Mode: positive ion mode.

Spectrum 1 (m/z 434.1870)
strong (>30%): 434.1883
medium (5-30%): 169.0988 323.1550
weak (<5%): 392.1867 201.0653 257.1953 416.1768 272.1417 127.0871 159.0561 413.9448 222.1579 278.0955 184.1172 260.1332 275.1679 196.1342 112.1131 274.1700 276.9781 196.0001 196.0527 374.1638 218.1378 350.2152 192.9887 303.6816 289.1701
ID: Mass differences fit H2O to 416.1768, C2H4O2 to 374.1638. By mass alone: 127.0871 C6H11N2O+. Formula: undetermined. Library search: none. RT = 1.5 min

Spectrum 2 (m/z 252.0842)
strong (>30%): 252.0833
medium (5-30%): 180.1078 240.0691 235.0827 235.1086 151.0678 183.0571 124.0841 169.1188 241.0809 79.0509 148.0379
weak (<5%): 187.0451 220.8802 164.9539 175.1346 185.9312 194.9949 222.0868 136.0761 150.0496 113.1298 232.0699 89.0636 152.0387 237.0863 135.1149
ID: Tentative composition C10H15NNaO5+. Another ion of the same compound would help confirm this. RT = 2.1 min

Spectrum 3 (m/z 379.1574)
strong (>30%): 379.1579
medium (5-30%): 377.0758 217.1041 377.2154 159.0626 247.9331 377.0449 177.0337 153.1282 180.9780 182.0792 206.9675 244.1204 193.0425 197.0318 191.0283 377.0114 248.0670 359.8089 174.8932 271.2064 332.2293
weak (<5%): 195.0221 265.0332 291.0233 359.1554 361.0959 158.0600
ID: Tentative composition C15H24N4NaO6+. Another ion of the same compound would help confirm this. RT = 2.0 min

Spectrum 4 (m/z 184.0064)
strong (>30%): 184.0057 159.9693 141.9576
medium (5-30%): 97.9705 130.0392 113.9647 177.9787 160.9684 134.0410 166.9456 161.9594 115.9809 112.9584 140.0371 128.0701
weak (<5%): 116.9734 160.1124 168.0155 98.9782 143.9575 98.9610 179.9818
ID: Reads as inorganic or metal-containing ion. A better scan would help confirm this. (p = 0.75). RT = 1.4 min

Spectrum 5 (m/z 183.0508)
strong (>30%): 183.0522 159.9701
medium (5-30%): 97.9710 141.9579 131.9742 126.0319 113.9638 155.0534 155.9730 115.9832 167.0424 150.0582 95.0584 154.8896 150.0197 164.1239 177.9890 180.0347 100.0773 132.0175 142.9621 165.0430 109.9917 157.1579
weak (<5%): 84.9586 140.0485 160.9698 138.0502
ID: Tentative composition C6H7N4O3+. A better scan would help confirm this. RT = 1.0 min

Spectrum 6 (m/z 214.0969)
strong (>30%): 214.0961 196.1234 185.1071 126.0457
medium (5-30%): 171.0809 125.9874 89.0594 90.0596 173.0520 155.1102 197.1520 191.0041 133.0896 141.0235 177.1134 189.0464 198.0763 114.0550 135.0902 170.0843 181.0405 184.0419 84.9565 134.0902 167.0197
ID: By mass alone: 89.0594 C4H9O2+. Commonly read as 89.0594 (polyethylene glycol unit), though other structures fit. Formula: undetermined. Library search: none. RT = 2.0 min

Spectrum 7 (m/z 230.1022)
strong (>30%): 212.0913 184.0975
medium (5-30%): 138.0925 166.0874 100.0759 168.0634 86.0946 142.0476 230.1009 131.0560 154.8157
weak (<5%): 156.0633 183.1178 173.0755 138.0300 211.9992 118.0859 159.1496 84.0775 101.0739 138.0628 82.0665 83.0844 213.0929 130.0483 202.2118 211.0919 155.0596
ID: Ion C10H16NO5+, likely [M+H]+ of C10H15NO5; structure open. Class: Carboxylic acids and derivatives. A better scan would help confirm this. (p = 0.82). RT = 2.1 min.
Possible structures for C10H15NO5 [M+H]+ (probability): 2-(2-oxopiperidin-1-yl)pentanedioic acid, O=C(O)CCC(C(=O)O)N1CCCCC1=O: 0.40; CC(C)C(C(=O)O)N1C(=O)CCC1C(=O)O (in silico): 0.08; not listed: 0.52
Peaks: 230.1009 C10H16NO5+ precursor; 212.0913 C10H14NO4+ (H2O lost); 184.0975 C9H14NO3+ (CH2O2 lost); 100.0759 C5H10NO+

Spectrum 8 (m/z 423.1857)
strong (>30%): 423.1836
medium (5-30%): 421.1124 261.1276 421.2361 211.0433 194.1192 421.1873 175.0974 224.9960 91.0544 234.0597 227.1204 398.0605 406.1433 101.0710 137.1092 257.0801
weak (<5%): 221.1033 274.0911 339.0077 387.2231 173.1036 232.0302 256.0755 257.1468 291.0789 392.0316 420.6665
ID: By mass alone: 101.0710 C4H9N2O+, 91.0544 C7H7+. Commonly read as 91.0544 (benzyl or tropylium), though other structures fit. Formula: undetermined. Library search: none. RT = 2.2 min

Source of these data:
Sample origin: Homo sapiens
MS platform: maXis
Study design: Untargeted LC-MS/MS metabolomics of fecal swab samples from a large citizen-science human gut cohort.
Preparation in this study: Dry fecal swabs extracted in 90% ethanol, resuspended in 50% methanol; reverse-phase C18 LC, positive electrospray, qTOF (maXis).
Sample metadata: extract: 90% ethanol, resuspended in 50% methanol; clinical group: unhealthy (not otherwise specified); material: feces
Dataset: AmericanGut3K dataset
